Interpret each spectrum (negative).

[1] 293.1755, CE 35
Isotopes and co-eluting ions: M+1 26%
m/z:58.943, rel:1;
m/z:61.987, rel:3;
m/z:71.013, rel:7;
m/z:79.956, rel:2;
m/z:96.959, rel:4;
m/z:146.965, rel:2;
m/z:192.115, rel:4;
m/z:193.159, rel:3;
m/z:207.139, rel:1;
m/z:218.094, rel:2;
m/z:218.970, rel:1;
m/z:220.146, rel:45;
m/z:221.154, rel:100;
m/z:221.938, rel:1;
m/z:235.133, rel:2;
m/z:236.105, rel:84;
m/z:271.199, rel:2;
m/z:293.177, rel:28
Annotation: The ion is C17H25O4-. A better scan would help confirm this. Observed at 33 s.

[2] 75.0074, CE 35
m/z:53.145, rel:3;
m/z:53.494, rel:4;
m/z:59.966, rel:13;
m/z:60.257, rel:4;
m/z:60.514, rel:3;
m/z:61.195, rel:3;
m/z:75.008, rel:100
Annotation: Likely inorganic or metal-containing ion. A better scan would help confirm this. Observed at 15 s.

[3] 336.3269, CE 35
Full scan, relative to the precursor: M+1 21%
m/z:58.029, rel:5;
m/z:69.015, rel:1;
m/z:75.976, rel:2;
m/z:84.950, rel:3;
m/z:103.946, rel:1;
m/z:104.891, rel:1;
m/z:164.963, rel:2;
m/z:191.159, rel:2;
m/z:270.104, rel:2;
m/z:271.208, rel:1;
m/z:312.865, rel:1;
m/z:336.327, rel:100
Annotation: Tentative composition C22H42NO-. A better scan would help confirm this. Observed at 8 s.

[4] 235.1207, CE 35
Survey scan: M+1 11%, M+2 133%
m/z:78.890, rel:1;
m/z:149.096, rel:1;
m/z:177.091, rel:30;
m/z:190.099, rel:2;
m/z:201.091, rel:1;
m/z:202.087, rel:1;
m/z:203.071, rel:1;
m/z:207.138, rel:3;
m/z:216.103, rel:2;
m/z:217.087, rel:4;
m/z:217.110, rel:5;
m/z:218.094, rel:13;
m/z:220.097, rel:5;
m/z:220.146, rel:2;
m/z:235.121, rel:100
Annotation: Losses from the precursor: NH3 to 218.094, H2O to 217.110. Observed at 12 s.

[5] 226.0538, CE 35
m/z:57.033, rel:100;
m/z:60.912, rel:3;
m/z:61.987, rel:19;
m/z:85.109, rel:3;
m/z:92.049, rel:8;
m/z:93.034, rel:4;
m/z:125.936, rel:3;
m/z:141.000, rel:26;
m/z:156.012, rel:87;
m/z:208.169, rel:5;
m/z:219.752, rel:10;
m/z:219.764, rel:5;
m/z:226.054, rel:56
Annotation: Tentative composition C10H12NO3S-. The call may need more than this one scan. Observed at 39 s.

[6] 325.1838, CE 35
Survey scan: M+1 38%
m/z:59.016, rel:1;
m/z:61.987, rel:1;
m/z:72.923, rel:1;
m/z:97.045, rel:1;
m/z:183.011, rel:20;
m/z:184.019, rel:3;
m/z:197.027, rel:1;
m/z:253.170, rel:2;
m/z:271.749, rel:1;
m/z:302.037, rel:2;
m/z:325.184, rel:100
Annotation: The ion is C18H29O3S-. A better scan would help confirm this. Observed at 47 s.

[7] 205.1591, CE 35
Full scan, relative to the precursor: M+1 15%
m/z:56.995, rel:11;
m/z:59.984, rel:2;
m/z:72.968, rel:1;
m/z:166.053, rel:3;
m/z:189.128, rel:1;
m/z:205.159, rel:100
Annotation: Tentative composition C14H21O-. Possibly formed in the source. Observed at 36 s.

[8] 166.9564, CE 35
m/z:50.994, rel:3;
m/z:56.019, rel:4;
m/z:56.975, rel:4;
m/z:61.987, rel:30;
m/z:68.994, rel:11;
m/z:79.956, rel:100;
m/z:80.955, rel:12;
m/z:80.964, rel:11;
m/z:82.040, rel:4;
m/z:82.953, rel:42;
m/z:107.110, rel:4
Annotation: Likely inorganic or metal-containing ion. Observed at 37 s.

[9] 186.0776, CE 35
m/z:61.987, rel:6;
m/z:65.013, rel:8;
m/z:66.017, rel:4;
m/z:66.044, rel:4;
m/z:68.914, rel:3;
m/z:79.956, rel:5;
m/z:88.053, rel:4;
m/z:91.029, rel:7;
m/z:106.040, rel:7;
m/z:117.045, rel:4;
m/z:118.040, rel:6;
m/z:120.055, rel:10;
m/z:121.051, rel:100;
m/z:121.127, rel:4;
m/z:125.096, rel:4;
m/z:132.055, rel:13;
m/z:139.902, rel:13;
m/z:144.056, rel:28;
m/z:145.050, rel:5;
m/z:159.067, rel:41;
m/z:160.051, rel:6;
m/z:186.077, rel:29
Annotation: Tentative composition C9H8N5-. A better scan would help confirm this. Observed at 17 s.

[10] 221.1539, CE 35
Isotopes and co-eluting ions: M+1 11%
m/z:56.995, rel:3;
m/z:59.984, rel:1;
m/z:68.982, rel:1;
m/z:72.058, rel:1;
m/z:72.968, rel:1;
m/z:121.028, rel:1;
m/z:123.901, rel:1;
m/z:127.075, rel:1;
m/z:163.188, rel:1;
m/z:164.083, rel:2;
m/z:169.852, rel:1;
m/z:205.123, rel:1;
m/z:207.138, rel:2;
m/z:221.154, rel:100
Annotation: The ion is C14H21O2-. A better scan would help confirm this. Observed at 22 s.

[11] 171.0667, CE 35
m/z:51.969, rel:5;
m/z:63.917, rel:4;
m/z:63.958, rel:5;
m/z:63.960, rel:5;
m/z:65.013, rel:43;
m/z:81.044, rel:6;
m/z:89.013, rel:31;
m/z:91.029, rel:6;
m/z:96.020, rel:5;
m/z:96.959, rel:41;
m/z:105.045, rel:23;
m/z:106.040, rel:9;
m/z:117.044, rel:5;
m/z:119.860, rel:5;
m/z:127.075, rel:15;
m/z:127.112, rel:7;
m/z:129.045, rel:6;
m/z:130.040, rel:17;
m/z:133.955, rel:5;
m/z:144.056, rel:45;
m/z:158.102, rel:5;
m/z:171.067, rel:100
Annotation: The ion is C9H7N4-. Possibly formed in the source. The spectrum may be mixed. Observed at 29 s.

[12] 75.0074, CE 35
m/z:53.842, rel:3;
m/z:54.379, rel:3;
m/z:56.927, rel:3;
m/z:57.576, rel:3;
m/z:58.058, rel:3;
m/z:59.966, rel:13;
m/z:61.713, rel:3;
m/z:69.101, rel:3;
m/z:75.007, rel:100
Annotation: Likely inorganic or metal-containing ion. Observed at 27 s.

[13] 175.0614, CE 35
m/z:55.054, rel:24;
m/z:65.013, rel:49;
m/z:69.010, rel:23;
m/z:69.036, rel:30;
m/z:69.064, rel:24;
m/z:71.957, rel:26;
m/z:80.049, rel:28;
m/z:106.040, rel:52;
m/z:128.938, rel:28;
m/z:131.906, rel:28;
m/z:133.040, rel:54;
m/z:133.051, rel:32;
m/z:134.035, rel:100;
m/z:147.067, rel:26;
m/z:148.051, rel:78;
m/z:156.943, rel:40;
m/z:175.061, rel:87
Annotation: Tentative composition C7H11O5-. A better scan would help confirm this. Much of the strong signal is not assigned to this ion. Observed at 13 s.

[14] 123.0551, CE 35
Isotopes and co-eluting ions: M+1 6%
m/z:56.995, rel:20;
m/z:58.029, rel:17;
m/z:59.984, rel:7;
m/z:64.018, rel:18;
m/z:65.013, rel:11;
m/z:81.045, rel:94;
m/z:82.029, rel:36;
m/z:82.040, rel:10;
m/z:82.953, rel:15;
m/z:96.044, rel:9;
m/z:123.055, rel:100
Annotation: Losses from the precursor: HCN to 96.044, C2H2O to 81.045. Observed at 7 s.

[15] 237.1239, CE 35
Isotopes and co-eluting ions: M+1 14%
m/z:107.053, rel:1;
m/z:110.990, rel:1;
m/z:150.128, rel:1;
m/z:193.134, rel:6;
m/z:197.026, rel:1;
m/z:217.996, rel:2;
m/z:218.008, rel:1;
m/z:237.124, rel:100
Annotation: The ion is C12H17N2O3-. A better scan would help confirm this. Observed at 38 s.

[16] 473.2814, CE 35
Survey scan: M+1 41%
m/z:54.010, rel:1;
m/z:61.987, rel:1;
m/z:144.179, rel:1;
m/z:189.108, rel:1;
m/z:205.159, rel:7, assignment:C14H21O-;
m/z:251.903, rel:1;
m/z:259.071, rel:1;
m/z:267.116, rel:1, assignment:C14H20O3P-;
m/z:411.933, rel:1;
m/z:457.252, rel:4, assignment:C27H38O4P- loss of CH4;
m/z:473.282, rel:100, assignment:C28H42O4P- (precursor)
Annotation: Tentative composition C28H42O4P-. A better scan would help confirm this. Observed at 25 s.

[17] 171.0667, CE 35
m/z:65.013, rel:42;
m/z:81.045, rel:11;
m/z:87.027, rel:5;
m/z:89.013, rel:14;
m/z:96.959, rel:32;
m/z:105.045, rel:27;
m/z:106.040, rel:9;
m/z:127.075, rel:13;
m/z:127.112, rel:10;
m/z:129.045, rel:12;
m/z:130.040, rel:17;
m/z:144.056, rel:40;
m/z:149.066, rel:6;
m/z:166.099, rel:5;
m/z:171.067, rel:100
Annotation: Tentative composition C9H7N4-. The call may need more than this one scan. Observed at 8 s.

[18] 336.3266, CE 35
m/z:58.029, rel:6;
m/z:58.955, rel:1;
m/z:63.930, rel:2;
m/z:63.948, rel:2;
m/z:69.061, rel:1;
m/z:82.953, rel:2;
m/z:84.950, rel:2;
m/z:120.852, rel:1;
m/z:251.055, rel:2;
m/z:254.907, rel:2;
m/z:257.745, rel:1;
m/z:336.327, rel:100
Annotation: Tentative composition C22H42NO-. A better scan would help confirm this. Observed at 30 s.

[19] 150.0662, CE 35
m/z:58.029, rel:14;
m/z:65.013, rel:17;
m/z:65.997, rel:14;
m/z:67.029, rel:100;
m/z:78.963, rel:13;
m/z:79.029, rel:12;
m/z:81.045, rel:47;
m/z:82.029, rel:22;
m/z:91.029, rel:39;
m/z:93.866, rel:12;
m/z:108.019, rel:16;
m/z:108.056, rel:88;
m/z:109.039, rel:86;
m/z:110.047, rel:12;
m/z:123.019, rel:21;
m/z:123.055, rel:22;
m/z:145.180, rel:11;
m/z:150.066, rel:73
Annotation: Losses from the precursor: HCN to 123.055, C2H2O to 108.056, C3H6 to 108.019. Observed at 47 s.

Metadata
Instrument: Q Exactive
Run type: pooled QC
Method: HILIC negative mode DDA
This injection: material: Marine particulate matter; chromatography: HILIC; SeQuant ZIC- pHILIC (150 x 2.1mm,5um)
Study: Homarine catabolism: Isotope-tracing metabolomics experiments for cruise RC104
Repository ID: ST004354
